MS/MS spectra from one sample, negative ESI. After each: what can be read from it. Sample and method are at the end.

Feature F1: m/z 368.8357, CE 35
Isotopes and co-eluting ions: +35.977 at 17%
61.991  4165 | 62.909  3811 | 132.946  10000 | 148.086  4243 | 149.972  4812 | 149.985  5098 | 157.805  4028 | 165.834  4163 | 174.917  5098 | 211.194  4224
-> Reads as inorganic or metal-containing ion. Estimated probability 0.65. tR 11.1 min.

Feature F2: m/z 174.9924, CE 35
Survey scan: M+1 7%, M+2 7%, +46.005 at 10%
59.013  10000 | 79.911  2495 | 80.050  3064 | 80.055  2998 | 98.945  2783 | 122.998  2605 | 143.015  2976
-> Formula: undetermined. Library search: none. tR 11.0 min.

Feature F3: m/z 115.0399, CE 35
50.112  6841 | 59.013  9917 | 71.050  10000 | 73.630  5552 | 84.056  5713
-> C5H7O3-; most likely C5H8O3 as [M-H]-. No structure assigned. Estimated probability 0.80. The spectrum may be mixed. tR 11.1 min.
Candidates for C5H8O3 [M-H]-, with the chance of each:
  5-oxopentanoate, O=CCCCC(=O)O (0.25)
  2-(1-hydroxycyclopropyl)acetic acid, O=C(O)CC1(O)CC1 (0.09)
  3-hydroxypent-3-enoic acid, CC=C(O)CC(=O)O (0.06)
  Ethyl pyruvate, CCOC(=O)C(C)=O (0.04)
  alpha-Ketoisovaleric acid, CC(C)C(=O)C(=O)O (0.03)
  other (0.53)
Peak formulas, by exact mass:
  71.050 C4H7O- (loss of CO2)
  59.013 C2H3O2- (loss of C3H4O)

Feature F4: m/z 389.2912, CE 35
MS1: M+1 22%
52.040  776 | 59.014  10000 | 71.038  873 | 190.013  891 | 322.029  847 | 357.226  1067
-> Best ion formula, uncertain: C21H41O6-. Estimated probability 0.85. tR 11.0 min.
Peak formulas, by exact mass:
  59.014 C2H3O2-

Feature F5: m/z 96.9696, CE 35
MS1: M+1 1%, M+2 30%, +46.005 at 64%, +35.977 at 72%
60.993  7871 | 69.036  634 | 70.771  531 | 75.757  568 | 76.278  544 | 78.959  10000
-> CH2ClO3-; most likely CH3ClO3 as [M-H]-. No structure assigned. A better scan would help confirm this. Estimated probability 0.75. tR 11.0 min.
Candidates, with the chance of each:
  chloromethanetriol, OC(O)(O)Cl as [M-H]- (0.22)
  Carbonic acid, O=C(O)O as [M+Cl]- (0.06)
  other (0.72)
Peak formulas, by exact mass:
  78.959 CClO2- (loss of H2O)
  60.993 CHO3- (loss of HCl)

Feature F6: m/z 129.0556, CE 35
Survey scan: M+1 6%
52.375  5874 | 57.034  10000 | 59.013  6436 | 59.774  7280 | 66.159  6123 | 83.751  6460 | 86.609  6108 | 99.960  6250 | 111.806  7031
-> The ion is C6H9O3-. Much of the strong signal is not assigned to this ion. tR 11.0 min.

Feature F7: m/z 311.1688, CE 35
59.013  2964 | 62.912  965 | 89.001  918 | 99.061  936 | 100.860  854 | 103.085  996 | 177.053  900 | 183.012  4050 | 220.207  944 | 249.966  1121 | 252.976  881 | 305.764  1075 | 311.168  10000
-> The ion is C17H27O3S-. A better scan would help confirm this. The spectrum may be mixed. tR 11.1 min.

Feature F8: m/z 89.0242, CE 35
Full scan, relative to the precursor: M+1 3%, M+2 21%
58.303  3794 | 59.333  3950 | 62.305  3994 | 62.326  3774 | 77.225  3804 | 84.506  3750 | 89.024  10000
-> Best ion formula, uncertain: C3H5O3-. A better scan would help confirm this. Much of the strong signal is not assigned to this ion. tR 11.0 min.

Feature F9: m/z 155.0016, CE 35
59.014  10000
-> Best ion formula, uncertain: C3H7O5S-. The call may need more than this one scan. Estimated probability 0.79. tR 11.1 min.
Candidates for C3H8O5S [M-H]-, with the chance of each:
  LLQ, O=S(=O)(O)CC(O)CO (0.45)
  2,2-dihydroxypropane-1-sulfonic acid, CC(O)(O)CS(=O)(=O)O (0.03)
  other (0.52)
Peak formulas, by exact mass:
  59.014 C2H3O2- (loss of CH4O3S)

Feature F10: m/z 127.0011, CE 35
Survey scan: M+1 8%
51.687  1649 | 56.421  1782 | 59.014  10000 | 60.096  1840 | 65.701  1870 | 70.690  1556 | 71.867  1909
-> The ion is C3H4NaO4-. This ion alone may not settle the call. Much of the strong signal is not assigned to this ion. tR 11.2 min.

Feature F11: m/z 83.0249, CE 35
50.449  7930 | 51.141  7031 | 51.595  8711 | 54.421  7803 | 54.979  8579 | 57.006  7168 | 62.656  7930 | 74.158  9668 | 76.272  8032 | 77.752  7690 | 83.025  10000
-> Best ion formula, uncertain: C3H3N2O-. A better scan would help confirm this. Much of the strong signal is not assigned to this ion. tR 11.0 min.

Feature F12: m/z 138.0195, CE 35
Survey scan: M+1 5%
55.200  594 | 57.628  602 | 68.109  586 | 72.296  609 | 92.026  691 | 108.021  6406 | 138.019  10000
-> [M-H]- of C6H5NO3; best candidate, uncertain: 4-Nitrophenol, O=[N+]([O-])c1ccc(O)cc1. tR 11.0 min.

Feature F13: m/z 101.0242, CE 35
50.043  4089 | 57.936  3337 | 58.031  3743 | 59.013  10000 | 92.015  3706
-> The ion is C4H5O3-. A better scan would help confirm this. Much of the strong signal is not assigned to this ion. tR 11.0 min.

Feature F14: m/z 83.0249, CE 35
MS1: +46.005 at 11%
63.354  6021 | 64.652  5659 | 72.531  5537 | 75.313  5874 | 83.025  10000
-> Best ion formula, uncertain: C3H3N2O-. A better scan would help confirm this. Much of the strong signal is not assigned to this ion. tR 11.1 min.

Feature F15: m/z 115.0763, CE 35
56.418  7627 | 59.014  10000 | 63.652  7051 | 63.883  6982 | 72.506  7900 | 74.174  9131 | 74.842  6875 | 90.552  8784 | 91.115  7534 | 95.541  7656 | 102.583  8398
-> Best ion formula, uncertain: C6H11O2-. Much of the strong signal is not assigned to this ion. The spectrum may be mixed. tR 11.1 min.

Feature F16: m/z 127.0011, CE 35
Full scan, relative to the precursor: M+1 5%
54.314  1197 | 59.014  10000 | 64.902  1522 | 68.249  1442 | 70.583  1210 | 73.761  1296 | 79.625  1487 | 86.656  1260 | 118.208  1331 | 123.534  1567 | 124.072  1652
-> Best ion formula, uncertain: C3H4NaO4-. This ion alone may not settle the call. Much of the strong signal is not assigned to this ion. tR 11.0 min.

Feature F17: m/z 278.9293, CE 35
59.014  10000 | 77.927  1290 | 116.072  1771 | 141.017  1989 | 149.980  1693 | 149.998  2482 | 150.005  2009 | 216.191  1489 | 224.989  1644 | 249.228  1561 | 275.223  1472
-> Reads as salt cluster ion (C4H6O8ClNaK-). Estimated probability 0.97. tR 11.0 min.

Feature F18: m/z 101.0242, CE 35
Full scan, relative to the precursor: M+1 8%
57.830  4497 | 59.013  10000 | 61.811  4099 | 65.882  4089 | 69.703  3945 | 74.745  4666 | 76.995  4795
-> The ion is C4H5O3-. A better scan would help confirm this. Much of the strong signal is not assigned to this ion. tR 11.0 min.

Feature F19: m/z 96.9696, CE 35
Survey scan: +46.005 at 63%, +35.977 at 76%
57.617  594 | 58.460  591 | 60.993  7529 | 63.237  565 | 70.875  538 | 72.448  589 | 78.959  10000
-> CH2ClO3-; most likely CH3ClO3 as [M-H]-. No structure assigned. A better scan would help confirm this. Estimated probability 0.75. tR 11.1 min.
Candidates, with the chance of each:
  chloromethanetriol, OC(O)(O)Cl as [M-H]- (0.22)
  Carbonic acid, O=C(O)O as [M+Cl]- (0.06)
  other (0.72)
Peak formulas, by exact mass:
  78.959 CClO2- (loss of H2O)
  60.993 CHO3- (loss of HCl)

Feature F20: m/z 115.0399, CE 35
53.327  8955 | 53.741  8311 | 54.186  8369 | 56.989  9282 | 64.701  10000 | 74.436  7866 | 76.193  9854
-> The ion is C5H7O3-. A better scan would help confirm this. Much of the strong signal is not assigned to this ion. The spectrum may be mixed. tR 11.0 min.

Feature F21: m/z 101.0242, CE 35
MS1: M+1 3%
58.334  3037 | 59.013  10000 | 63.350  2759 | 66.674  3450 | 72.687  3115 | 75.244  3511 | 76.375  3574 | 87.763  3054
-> The ion is C4H5O3-. A better scan would help confirm this. Much of the strong signal is not assigned to this ion. tR 11.1 min.

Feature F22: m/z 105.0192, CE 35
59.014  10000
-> The ion is C3H5O4-. A better scan would help confirm this. Estimated probability 0.98. tR 11.0 min.
Peak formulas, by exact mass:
  59.014 C2H3O2- (loss of CH2O2)

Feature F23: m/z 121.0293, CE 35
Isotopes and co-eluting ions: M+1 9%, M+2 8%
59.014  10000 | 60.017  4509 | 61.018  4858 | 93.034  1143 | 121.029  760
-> C7H5O2-; most likely C7H6O2 as [M-H]-. No structure assigned. tR 11.1 min.

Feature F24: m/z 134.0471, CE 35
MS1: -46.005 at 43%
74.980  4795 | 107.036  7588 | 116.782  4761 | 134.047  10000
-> The ion is C5H4N5-. A better scan would help confirm this. tR 11.0 min.

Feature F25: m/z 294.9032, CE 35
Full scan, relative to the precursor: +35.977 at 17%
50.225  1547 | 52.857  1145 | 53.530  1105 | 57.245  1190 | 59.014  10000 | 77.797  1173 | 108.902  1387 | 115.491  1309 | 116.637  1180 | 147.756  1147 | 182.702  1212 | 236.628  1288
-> Reads as salt cluster ion (C4H6O8ClK2-). A better scan would help confirm this. Estimated probability 0.95. tR 11.1 min.

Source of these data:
Organism: Vibrio cholerae
Instrument: Thermo Fusion Orbitrap
Method: hilic neg
Material: bacterial cells
Strain: N16961 background
Sample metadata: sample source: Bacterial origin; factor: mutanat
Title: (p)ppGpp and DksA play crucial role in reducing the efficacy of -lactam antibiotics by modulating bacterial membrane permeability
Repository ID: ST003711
